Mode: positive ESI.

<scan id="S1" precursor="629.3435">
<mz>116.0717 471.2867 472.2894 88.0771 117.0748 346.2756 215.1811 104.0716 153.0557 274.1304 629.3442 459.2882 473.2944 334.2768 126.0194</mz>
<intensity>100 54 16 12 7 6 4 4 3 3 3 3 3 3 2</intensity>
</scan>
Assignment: Small ions: 116.0717 C5H10NO2+, 88.0771 C4H10NO+. Observed at 288 s.

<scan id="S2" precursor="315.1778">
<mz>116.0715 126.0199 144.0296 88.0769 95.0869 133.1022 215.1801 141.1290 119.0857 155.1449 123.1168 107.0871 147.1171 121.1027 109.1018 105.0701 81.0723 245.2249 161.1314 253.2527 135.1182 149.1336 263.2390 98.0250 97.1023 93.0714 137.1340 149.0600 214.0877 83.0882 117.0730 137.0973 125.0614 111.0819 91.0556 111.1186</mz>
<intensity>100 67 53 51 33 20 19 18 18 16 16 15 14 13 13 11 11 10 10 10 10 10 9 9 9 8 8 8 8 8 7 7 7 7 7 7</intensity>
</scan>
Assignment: Small ions: 155.1449 C10H19O+, 149.1336 C11H17+, 141.1290 C9H17O+, 137.1340 C10H17+, 135.1182 C10H15+, 133.1022 C10H13+, 125.0614 C7H9O2+, 121.1027 C9H13+, 116.0715 C5H10NO2+, 111.1186 C8H15+, 111.0819 C7H11O+, 109.1018 C8H13+, 107.0871 C8H11+, 98.0250 C4H4NO2+, 97.1023 C7H13+, 95.0869 C7H11+, 93.0714 C7H9+, 91.0556 C7H7+, 88.0769 C4H10NO+. Observed at 288 s.

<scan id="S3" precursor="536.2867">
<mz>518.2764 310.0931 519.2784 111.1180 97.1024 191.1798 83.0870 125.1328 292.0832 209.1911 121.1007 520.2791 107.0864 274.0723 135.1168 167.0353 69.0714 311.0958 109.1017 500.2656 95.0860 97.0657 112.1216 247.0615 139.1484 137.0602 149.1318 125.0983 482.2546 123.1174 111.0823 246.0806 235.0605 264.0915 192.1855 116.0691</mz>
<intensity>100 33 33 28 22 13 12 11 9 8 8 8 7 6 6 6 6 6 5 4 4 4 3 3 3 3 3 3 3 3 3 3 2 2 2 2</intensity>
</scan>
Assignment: Precursor loses H2O to 518.2764. Small ions: 125.1328 C9H17+, 111.1180 C8H15+, 109.1017 C8H13+, 107.0864 C8H11+, 97.1024 C7H13+, 83.0870 C6H11+, 69.0714 C5H9+. Observed at 291 s.

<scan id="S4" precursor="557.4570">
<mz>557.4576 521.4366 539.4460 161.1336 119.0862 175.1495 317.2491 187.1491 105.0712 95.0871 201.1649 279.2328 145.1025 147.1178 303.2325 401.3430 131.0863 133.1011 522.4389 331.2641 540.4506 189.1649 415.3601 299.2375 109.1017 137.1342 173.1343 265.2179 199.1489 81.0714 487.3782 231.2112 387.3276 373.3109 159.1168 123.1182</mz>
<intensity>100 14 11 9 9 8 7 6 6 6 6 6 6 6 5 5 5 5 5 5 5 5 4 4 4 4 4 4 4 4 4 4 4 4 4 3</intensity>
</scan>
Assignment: Best ion formula, uncertain: C36H61O4+. Estimated probability 0.81. Observed at 303 s.
Peak formulas, by exact mass: 81.0714 C6H9+; 95.0871 C7H11+; 105.0712 C8H9+; 109.1017 C8H13+; 119.0862 C9H11+; 123.1182 C9H15+; 131.0863 C10H11+; 133.1011 C10H13+; 137.1342 C10H17+; 145.1025 C11H13+; 147.1178 C11H15+; 159.1168 C12H15+; 161.1336 C12H17+; 173.1343 C13H17+; 175.1495 C13H19+; 187.1491 C14H19+; 189.1649 C14H21+; 199.1489 C15H19+; 201.1649 C15H21+; 231.2112 C17H27+; 265.2179 C17H29O2+; 279.2328 C18H31O2+; 299.2375 C21H31O+; 303.2325 C20H31O2+; 317.2491 C21H33O2+; 331.2641 C22H35O2+; 373.3109 C25H41O2+ (C11H20O2 lost); 387.3276 C26H43O2+ (C10H18O2 lost); 401.3430 C27H45O2+ (C9H16O2 lost); 415.3601 C28H47O2+ (C8H14O2 lost); 487.3782 C31H51O4+ (C5H10 lost); 521.4366 C36H57O2+ (2 H2O lost); 539.4460 C36H59O3+ (H2O lost); 557.4576 precursor

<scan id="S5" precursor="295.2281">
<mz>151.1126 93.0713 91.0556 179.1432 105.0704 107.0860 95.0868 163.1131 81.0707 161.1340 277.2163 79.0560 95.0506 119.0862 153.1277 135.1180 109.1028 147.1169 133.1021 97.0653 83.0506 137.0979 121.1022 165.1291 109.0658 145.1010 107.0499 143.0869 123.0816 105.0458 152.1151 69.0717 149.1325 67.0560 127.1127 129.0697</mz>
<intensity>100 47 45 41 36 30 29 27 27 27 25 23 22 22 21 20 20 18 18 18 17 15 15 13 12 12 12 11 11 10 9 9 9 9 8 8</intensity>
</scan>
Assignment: C18H31O3+; most likely C18H30O3 as [M+H]+. No structure assigned. Estimated probability 0.82. Observed at 310 s.
Peak formulas, by exact mass: 79.0560 C6H7+; 81.0707 C6H9+; 83.0506 C5H7O+; 91.0556 C7H7+; 93.0713 C7H9+; 95.0506 C6H7O+; 95.0868 C7H11+; 97.0653 C6H9O+ (C12H22O2 lost); 105.0704 C8H9+ (C10H22O3 lost); 107.0499 C7H7O+ (C11H24O2 lost); 107.0860 C8H11+ (C10H20O3 lost); 109.0658 C7H9O+ (C11H22O2 lost); 109.1028 C8H13+ (C10H18O3 lost); 119.0862 C9H11+ (C9H20O3 lost); 121.1022 C9H13+ (C9H18O3 lost); 123.0816 C8H11O+ (C10H20O2 lost); 127.1127 C8H15O+ (C10H16O2 lost); 129.0697 C10H9+ (C8H22O3 lost); 133.1021 C10H13+ (C8H18O3 lost); 135.1180 C10H15+ (C8H16O3 lost); 137.0979 C9H13O+ (C9H18O2 lost); 143.0869 C11H11+ (C7H20O3 lost); 145.1010 C11H13+ (C7H18O3 lost); 147.1169 C11H15+ (C7H16O3 lost); 149.1325 C11H17+ (C7H14O3 lost); 151.1126 C10H15O+ (C8H16O2 lost); 153.1277 C10H17O+ (C8H14O2 lost); 161.1340 C12H17+ (C6H14O3 lost); 163.1131 C11H15O+ (C7H16O2 lost); 165.1291 C11H17O+ (C7H14O2 lost); 179.1432 C12H19O+ (C6H12O2 lost); 277.2163 C18H29O2+ (H2O lost)

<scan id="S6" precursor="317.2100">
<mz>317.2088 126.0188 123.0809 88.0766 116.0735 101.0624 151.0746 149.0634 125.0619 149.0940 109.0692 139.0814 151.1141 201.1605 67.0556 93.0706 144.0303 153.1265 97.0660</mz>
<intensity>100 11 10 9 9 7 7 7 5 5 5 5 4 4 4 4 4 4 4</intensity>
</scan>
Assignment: The ion is C18H30NaO3+. This ion alone may not settle the call. Observed at 315 s.

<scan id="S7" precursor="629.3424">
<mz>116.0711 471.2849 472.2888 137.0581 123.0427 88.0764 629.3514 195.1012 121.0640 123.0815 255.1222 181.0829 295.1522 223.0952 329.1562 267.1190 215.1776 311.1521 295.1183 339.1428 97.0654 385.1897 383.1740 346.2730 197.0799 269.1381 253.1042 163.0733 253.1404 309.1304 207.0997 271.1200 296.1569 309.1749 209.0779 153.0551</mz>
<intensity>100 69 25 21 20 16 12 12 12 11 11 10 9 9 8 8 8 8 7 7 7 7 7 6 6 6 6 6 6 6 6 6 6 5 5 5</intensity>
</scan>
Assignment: Small ions: 116.0711 C5H10NO2+, 88.0764 C4H10NO+. Observed at 319 s.

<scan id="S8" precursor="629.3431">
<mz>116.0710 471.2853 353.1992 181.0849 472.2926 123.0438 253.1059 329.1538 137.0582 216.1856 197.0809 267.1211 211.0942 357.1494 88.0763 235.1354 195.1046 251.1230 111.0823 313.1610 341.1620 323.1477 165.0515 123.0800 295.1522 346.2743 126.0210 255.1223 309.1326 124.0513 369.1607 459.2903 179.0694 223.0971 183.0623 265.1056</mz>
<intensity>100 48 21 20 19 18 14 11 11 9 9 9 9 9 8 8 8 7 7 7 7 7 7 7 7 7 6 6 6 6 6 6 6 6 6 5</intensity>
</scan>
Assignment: Small ions: 116.0710 C5H10NO2+, 111.0823 C7H11O+, 88.0763 C4H10NO+. Observed at 323 s.

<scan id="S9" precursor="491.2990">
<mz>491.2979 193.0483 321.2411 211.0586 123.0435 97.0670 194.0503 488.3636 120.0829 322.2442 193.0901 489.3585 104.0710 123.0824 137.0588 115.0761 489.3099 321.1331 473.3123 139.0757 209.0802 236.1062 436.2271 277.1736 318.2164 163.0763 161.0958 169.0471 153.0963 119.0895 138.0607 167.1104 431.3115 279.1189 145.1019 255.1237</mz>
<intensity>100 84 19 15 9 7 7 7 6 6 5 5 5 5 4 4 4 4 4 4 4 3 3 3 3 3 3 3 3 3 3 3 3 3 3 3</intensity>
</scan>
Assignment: Small ions: 123.0824 C8H11O+, 104.0710 C4H10NO2+. Observed at 326 s.

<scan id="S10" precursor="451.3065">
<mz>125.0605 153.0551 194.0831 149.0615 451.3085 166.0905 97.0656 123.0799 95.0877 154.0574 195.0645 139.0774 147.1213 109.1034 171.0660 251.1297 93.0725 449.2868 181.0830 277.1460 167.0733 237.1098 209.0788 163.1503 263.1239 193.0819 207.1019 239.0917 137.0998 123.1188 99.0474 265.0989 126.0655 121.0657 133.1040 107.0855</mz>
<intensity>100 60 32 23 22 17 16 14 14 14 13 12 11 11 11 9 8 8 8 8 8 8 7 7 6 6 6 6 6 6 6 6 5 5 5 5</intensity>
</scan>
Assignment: Small ions: 163.1503 C12H19+, 139.0774 C8H11O2+, 123.1188 C9H15+. Observed at 326 s.

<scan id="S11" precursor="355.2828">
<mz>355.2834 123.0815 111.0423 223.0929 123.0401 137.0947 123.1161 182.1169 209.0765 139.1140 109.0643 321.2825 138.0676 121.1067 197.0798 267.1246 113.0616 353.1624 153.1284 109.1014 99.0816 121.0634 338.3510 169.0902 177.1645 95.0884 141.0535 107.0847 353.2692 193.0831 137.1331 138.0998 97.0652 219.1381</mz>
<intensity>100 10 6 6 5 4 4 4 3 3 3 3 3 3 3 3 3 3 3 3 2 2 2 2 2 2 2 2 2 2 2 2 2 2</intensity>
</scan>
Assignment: Best ion formula, uncertain: C21H39O4+. A better scan would help confirm this. Observed at 335 s.

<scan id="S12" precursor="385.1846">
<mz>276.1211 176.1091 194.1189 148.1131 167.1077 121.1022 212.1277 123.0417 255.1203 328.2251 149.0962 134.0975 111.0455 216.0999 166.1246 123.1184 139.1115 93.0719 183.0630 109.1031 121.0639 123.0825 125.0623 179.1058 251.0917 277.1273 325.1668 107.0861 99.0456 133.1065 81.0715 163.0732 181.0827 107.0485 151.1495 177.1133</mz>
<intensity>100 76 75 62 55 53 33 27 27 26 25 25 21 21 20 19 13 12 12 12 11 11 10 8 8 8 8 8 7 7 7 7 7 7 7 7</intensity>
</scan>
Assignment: Small ions: 166.1246 C10H16NO+, 151.1495 C11H19+, 148.1131 C10H14N+, 134.0975 C9H12N+, 123.1184 C9H15+, 123.0825 C8H11O+, 121.1022 C9H13+, 111.0455 C6H7O2+, 109.1031 C8H13+, 107.0861 C8H11+, 99.0456 C5H7O2+, 81.0715 C6H9+. Observed at 345 s.

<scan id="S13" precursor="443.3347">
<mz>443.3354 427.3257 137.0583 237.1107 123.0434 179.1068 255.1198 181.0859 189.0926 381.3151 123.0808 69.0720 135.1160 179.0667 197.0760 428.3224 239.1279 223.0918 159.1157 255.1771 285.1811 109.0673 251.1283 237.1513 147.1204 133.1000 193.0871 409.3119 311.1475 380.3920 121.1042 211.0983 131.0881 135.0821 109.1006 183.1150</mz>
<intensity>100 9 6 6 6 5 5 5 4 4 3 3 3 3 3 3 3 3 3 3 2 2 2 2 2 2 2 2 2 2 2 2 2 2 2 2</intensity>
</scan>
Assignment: Small ions: 135.0821 C9H11O+. Observed at 350 s.

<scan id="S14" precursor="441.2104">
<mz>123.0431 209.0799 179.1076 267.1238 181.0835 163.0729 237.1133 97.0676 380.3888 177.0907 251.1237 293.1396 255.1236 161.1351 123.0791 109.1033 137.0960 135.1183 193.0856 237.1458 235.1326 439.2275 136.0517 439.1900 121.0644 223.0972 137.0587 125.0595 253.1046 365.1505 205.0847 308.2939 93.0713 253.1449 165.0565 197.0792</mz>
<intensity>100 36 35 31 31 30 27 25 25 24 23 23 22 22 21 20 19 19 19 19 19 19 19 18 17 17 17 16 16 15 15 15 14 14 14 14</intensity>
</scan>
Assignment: Best ion formula, uncertain: C22H33O9+. A better scan would help confirm this. Observed at 356 s.

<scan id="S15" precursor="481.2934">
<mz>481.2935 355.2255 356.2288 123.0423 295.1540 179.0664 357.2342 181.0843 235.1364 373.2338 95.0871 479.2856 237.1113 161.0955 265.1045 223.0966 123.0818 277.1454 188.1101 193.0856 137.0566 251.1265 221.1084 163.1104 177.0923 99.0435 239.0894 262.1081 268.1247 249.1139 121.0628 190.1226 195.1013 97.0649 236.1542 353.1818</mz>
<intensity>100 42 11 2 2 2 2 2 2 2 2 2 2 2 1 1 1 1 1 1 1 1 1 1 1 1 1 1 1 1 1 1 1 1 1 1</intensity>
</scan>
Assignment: C28H42NaO5+; most likely C28H42O5 as [M+Na]+. No structure assigned. Estimated probability 0.73. Observed at 358 s.
Possible structures for C28H42O5 [M+Na]+ (probability): 0.30 Chaxine B, CC(C)C(C)C=CC(C)C1CCC2C(=CC(=O)OC3(C)CCC(O)CC3=O)C(=O)CCC21C; 0.03 CC(C)C(C)C=CC(C)C1CCC2C(=CC(=O)OC3CCC(C)(O)C(=O)C3)C(=O)CCC21C; 0.67 something else
Peak formulas, by exact mass: 181.0843 C8H14NaO3+; 355.2255 C21H32NaO3+ (C7H10O2 lost); 481.2935 precursor

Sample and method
Organism or sample type: Penicillium brevicompactum
Acquired on: impact HD
Preparation in this study: Fungi grown on Cheerios-based solid medium, extracted, and analysed by LC-MS/MS on a Bruker impact HD QTOF.
Sample: material: fungal culture extract; medium: Cheerios-based medium
Dataset: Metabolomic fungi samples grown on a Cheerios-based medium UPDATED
